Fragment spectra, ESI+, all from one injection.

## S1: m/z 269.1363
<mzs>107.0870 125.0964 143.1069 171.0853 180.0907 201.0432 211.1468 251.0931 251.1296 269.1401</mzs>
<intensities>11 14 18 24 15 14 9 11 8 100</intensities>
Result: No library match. Formula: undetermined. Low-mass fragments fit 143.1069 C8H15O2+. Elutes at 56 s.

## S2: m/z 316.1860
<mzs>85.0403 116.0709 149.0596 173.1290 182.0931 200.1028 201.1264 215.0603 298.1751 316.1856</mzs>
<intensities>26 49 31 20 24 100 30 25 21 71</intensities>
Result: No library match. Formula: undetermined. Precursor loses H2O to 298.1751. Low-mass fragments fit 116.0709 C5H10NO2+, 85.0403 C3H5N2O+. Elutes at 54 s.

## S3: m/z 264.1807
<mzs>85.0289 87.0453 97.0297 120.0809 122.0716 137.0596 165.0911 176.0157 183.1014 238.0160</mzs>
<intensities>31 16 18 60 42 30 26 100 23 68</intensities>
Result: Tentative composition C12H26NO5+. This ion alone may not settle the call. Elutes at 37 s.

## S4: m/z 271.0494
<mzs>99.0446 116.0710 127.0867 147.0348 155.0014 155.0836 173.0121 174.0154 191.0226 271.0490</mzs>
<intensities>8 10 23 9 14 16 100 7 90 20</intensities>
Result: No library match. Formula candidates: C8H17O6P2+ 0.37. Low-mass fragments fit 127.0867 C6H11N2O+, 116.0710 C5H10NO2+, 99.0446 C5H7O2+. Elutes at 34 s.

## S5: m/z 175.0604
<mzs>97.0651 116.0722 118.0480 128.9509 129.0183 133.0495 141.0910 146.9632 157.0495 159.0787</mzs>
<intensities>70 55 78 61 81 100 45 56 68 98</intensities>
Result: Ion formula C7H11O5+; adduct and structure open. Much of the strong signal is not assigned to this ion. Elutes at 57 s.

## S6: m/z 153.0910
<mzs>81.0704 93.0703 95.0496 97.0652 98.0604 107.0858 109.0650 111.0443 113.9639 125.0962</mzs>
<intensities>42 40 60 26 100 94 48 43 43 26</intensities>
<ion>"C6H9+ (loss of C3H4O2)" "C7H9+ (loss of C2H4O2)" "C6H7O+ (loss of C3H6O)" "C6H9O+ (loss of C3H4O)" "" "C8H11+ (loss of CH2O2)" "C7H9O+ (loss of C2H4O)" "C6H7O2+ (loss of C3H6)" "" ""</ion>
Result: C9H13O2+; most likely C9H12O2 as [M+H]+. No structure assigned. (p = 0.74). Elutes at 76 s.

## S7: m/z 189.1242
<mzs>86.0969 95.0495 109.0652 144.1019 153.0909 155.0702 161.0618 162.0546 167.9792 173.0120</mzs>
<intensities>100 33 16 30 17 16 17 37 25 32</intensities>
<ion>"C5H12N+ (loss of C3H5NO3)" "C6H7O+ (loss of C2H10N2O2)" "C7H9O+ (loss of CH8N2O2)" "C7H14NO2+ (loss of CH3NO)" "" "" "" "" "" ""</ion>
Result: C8H17N2O3+; most likely C8H16N2O3 as [M+H]+. No structure assigned. Likely class: Carboxylic acids and derivatives. This scan alone may not settle the call. (p = 0.90). Elutes at 33 s.
Chance of each structure for C8H16N2O3 [M+H]+: Gly-Leu, CC(C)CC(NC(=O)CN)C(=O)O 18%; Gly-Ile, CCC(C)C(NC(=O)CN)C(=O)O 14%; something else 68%

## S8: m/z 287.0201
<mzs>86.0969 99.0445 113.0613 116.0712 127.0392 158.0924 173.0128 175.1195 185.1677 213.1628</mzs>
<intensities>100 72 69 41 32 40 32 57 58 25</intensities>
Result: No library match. Formula: undetermined. Low-mass fragments fit 86.0969 C5H12N+. Elutes at 35 s.

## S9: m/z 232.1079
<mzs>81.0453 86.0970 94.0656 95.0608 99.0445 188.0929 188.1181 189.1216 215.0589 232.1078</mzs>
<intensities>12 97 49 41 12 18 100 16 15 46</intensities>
<ion>"C4H5N2+ (loss of C8H9NO2)" "" "C6H8N+ (loss of C6H6N2O2)" "C5H7N2+ (loss of C7H7NO2)" "C5H7O2+ (loss of C7H7N3)" "" "C11H14N3+ (loss of CO2)" "" "" "C12H14N3O2+ precursor"</ion>
Result: Tentative composition C12H14N3O2+. This spectrum alone may not be enough to confirm it. (p = 0.82). Elutes at 45 s.

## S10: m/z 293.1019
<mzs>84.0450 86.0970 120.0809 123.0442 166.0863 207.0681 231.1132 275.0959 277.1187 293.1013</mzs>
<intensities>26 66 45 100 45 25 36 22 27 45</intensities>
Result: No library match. Formula: undetermined. Low-mass fragments fit 123.0442 C7H7O2+, 120.0809 C8H10N+, 86.0970 C5H12N+, 84.0450 C4H6NO+. Elutes at 75 s.

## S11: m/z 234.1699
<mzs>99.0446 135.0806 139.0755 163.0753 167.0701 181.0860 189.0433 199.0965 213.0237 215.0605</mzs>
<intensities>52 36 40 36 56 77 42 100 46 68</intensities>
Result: Tentative composition C11H24NO4+. This scan alone may not settle the call. Much of the strong signal is not assigned to this ion. Elutes at 51 s.

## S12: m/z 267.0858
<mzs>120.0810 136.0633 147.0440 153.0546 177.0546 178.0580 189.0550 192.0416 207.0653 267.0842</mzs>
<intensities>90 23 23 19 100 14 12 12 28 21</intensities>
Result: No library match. Formula: undetermined. Precursor loses C2H4O2 to 207.0653. Low-mass fragments fit 153.0546 C8H9O3+, 120.0810 C8H10N+. Elutes at 33 s.

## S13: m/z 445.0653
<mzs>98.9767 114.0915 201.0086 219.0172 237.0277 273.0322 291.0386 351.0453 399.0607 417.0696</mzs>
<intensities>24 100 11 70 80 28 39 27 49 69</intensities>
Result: Reads as iron adduct ion (FeC14H21N4O9+). (p = 0.51). Elutes at 65 s.

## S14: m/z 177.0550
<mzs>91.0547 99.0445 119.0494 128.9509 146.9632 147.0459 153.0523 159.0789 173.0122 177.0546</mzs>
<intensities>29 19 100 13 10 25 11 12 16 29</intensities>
<ion>"C7H7+ (loss of C3H2O3)" "" "C8H7O+ (loss of C2H2O2)" "" "" "" "" "" "" "C10H9O3+ precursor"</ion>
Result: Tentative composition C10H9O3+. (p = 0.77). Elutes at 32 s.

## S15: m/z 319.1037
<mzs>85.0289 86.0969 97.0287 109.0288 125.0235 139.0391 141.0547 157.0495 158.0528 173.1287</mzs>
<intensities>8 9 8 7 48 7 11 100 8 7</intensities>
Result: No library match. Formula: undetermined. Low-mass fragments fit 173.1287 C8H17N2O2+, 141.0547 C7H9O3+, 139.0391 C7H7O3+, 125.0235 C6H5O3+, 109.0288 C6H5O2+, 97.0287 C5H5O2+, 86.0969 C5H12N+, 85.0289 C4H5O2+. Elutes at 38 s.

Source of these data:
Listed for the study as a whole: Homo sapiens, environmental samples
MS platform: Orbitrap (Q-Exactive)
Preparation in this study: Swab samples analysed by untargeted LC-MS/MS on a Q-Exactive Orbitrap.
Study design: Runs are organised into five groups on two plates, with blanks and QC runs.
Run details: material: swab
